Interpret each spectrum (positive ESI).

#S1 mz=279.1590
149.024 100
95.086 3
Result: [M+H]+ of C16H22O4; a weak lead is Dibutyl phthalate, CCCCOC(=O)c1ccccc1C(=O)OCCCC or something close to it. Class: Benzene and substituted derivatives. Confidence 0.52. tR 8.3 min.
Ranked candidates for C16H22O4 [M+H]+: Dibutyl phthalate, CCCCOC(=O)c1ccccc1C(=O)OCCCC, p=0.52; Diisobutyl phthalate, CC(C)COC(=O)c1ccccc1C(=O)OCC(C)C, p=0.07; MEHP, CCCCC(CC)COC(=O)c1ccccc1C(=O)O, p=0.05; other, p=0.36
Assigned peaks: m/z 149.024 C8H5O3+ (loss of C8H18O)

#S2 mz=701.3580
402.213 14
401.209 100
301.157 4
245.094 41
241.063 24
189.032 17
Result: Tentative composition C35H59O10P2+. Confidence 0.75. tR 8.4 min.
Assigned peaks: m/z 189.032 C7H10O4P+; m/z 241.063 C11H14O4P+; m/z 245.094 C11H18O4P+; m/z 401.209 C20H34O6P+

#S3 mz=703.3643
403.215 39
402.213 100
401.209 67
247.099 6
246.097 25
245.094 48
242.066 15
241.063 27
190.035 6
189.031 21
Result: Tentative composition C35H59O10P2+. What was isolated is the M+2 isotope of that ion. Confidence 0.68. tR 8.5 min.

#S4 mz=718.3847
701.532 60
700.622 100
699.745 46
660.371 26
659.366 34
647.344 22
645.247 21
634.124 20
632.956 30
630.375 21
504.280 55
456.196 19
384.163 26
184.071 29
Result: Tentative composition C35H62NO10P2+. Another ion of the same compound would help confirm this. Some main peaks are unassigned, so the spectrum may be mixed. tR 8.5 min.

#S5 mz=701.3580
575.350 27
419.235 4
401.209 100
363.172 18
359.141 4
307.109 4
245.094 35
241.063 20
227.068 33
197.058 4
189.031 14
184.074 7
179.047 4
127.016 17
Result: Tentative composition C35H59O10P2+. Confidence 0.56. tR 8.9 min.
Assigned peaks: m/z 127.016 C2H8O4P+; m/z 189.031 C7H10O4P+; m/z 197.058 C6H14O5P+; m/z 227.068 C7H16O6P+; m/z 241.063 C11H14O4P+; m/z 245.094 C11H18O4P+; m/z 307.109 C16H20O4P+; m/z 363.172 C20H28O4P+; m/z 401.209 C20H34O6P+; m/z 419.235 C24H36O4P+

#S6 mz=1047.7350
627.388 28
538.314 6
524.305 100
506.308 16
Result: Tentative composition C52H109N2O14P2+. This scan alone may not settle the call. Some main peaks are unassigned, so the spectrum may be mixed. tR 9.1 min.

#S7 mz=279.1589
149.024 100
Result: [M+H]+ of C16H22O4; a weak lead is Dibutyl phthalate, CCCCOC(=O)c1ccccc1C(=O)OCCCC or something close to it. Class: Benzene and substituted derivatives. Confidence 0.52. tR 9.2 min.
Ranked candidates for C16H22O4 [M+H]+: Dibutyl phthalate, CCCCOC(=O)c1ccccc1C(=O)OCCCC, p=0.52; Diisobutyl phthalate, CC(C)COC(=O)c1ccccc1C(=O)OCC(C)C, p=0.07; MEHP, CCCCC(CC)COC(=O)c1ccccc1C(=O)O, p=0.05; other, p=0.36
Assigned peaks: m/z 149.024 C8H5O3+ (loss of C8H18O)

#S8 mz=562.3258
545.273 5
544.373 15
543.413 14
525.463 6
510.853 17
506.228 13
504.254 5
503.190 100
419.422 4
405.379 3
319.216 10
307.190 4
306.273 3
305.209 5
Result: The ion is C26H54KNO7P+. This scan alone may not settle the call. Some main peaks are unassigned, so the spectrum may be mixed. tR 9.2 min.

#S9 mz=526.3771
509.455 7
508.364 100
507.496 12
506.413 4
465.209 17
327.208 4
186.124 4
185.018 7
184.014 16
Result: The ion is C26H55NO7P+. What was isolated is the M+2 isotope of that ion. tR 9.3 min.

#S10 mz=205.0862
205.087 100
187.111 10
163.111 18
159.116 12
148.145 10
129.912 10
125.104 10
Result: Tentative composition C12H13O3+. This scan alone may not settle the call. tR 9.7 min.

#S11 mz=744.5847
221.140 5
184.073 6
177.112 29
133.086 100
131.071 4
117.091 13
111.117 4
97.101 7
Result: [M+NH4]+ of C38H78O12; a weak lead is CCCCCCCCCCCCCCCCOCCOCCOCCOCCOCCOCCOCCOCCOCCOCCOCCO or something close to it. This scan alone may not settle the call. Confidence 0.52. tR 9.8 min.
Ranked candidates for C38H78O12 [M+NH4]+: CCCCCCCCCCCCCCCCOCCOCCOCCOCCOCCOCCOCCOCCOCCOCCOCCO, p=0.52; other, p=0.48
Assigned peaks: m/z 97.101 C7H13+; m/z 111.117 C8H15+; m/z 117.091 C6H13O2+; m/z 133.086 C6H13O3+; m/z 177.112 C8H17O4+

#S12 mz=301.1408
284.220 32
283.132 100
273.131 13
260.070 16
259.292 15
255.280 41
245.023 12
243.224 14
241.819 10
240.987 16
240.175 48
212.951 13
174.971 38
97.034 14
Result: The ion is C16H22NaO4+. Another ion of the same compound would help confirm this. Some main peaks are unassigned, so the spectrum may be mixed. tR 9.9 min.

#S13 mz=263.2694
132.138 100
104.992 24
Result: Tentative composition C14H35N2O2+. This scan alone may not settle the call. Confidence 0.73. tR 9.9 min.
Assigned peaks: m/z 132.138 C7H18NO+ (loss of C7H17NO)

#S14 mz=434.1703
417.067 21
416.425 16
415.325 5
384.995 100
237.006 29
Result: Tentative composition C22H26F2N3O2S+. This scan alone may not settle the call. Some main peaks are unassigned, so the spectrum may be mixed. tR 10.0 min.

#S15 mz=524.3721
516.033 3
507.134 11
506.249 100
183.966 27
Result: The ion is C26H55NO7P+. This scan alone may not settle the call. Some main peaks are unassigned, so the spectrum may be mixed. tR 10.1 min.

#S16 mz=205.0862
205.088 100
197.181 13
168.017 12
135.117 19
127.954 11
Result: Tentative composition C12H13O3+. This scan alone may not settle the call. tR 10.1 min.

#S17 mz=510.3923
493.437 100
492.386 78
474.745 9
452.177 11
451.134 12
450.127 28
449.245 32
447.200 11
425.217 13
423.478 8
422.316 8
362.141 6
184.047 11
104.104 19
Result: Tentative composition C26H57NO6P+. Some main peaks are unassigned, so the spectrum may be mixed. tR 10.1 min.

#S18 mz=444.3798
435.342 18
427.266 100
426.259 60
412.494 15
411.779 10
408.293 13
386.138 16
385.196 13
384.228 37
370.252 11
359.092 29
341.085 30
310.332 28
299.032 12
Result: Likely siloxane background ion. This scan alone may not settle the call. Confidence 0.93. tR 10.2 min.

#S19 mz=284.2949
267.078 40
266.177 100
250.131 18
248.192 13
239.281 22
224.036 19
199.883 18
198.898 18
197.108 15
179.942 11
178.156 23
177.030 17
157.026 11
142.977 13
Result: Tentative composition C18H38NO+. Some main peaks are unassigned, so the spectrum may be mixed. tR 10.3 min.

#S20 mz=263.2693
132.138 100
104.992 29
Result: Tentative composition C14H35N2O2+. This scan alone may not settle the call. Confidence 0.73. tR 10.4 min.
Assigned peaks: m/z 132.138 C7H18NO+ (loss of C7H17NO)

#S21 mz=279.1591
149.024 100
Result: Ion C16H23O4+, likely [M+H]+ of C16H22O4; structure open. Confidence 0.84. tR 10.5 min.
Ranked candidates for C16H22O4 [M+H]+: Dibutyl phthalate, CCCCOC(=O)c1ccccc1C(=O)OCCCC, p=0.30; Diisobutyl phthalate, CC(C)COC(=O)c1ccccc1C(=O)OCC(C)C, p=0.06; Octyl hydrogen phthalate, CCCCCCCCOC(=O)c1ccccc1C(=O)O, p=0.05; other, p=0.59
Assigned peaks: m/z 149.024 C8H5O3+ (loss of C8H18O)

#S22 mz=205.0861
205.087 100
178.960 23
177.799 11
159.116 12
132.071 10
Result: Tentative composition C12H13O3+. This scan alone may not settle the call. tR 10.5 min.

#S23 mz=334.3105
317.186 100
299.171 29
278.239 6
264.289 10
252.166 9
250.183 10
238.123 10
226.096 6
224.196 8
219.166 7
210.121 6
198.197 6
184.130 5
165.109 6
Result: The ion is C22H40NO+. This scan alone may not settle the call. Some main peaks are unassigned, so the spectrum may be mixed. tR 10.6 min.

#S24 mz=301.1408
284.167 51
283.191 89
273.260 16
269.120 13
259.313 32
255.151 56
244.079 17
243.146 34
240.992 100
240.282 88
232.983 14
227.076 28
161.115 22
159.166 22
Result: Tentative composition C16H22NaO4+. This scan alone may not settle the call. Some main peaks are unassigned, so the spectrum may be mixed. tR 10.6 min.

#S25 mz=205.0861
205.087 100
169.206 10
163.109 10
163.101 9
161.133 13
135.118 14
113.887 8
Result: Tentative composition C12H13O3+. This scan alone may not settle the call. tR 10.9 min.

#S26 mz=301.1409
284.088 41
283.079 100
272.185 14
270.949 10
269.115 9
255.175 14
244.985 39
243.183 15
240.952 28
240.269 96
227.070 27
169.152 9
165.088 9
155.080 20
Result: Tentative composition C16H22NaO4+. Some main peaks are unassigned, so the spectrum may be mixed. tR 11.0 min.

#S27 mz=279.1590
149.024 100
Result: [M+H]+ of C16H22O4; a weak lead is Dibutyl phthalate, CCCCOC(=O)c1ccccc1C(=O)OCCCC or something close to it. Confidence 0.52. tR 11.1 min.
Ranked candidates for C16H22O4 [M+H]+: Dibutyl phthalate, CCCCOC(=O)c1ccccc1C(=O)OCCCC, p=0.52; Diisobutyl phthalate, CC(C)COC(=O)c1ccccc1C(=O)OCC(C)C, p=0.07; MEHP, CCCCC(CC)COC(=O)c1ccccc1C(=O)O, p=0.05; other, p=0.36
Assigned peaks: m/z 149.024 C8H5O3+ (loss of C8H18O)

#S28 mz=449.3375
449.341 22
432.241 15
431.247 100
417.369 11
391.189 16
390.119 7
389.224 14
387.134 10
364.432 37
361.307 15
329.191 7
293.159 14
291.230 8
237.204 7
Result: Tentative composition C26H45N2O4+. This scan alone may not settle the call. Some main peaks are unassigned, so the spectrum may be mixed. tR 11.3 min.

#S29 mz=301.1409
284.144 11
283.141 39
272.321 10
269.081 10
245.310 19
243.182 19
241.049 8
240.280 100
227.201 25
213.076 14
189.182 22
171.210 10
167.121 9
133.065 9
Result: Tentative composition C16H22NaO4+. This scan alone may not settle the call. Some main peaks are unassigned, so the spectrum may be mixed. tR 11.3 min.

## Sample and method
Species: Homo sapiens
MS platform: LTQ Velos ETD
Sample metadata: method: LC-MS/MS lipidomics positive mode; material: blood plasma; clinical group: undiagnosed disease network participant (proband or relative)
Project: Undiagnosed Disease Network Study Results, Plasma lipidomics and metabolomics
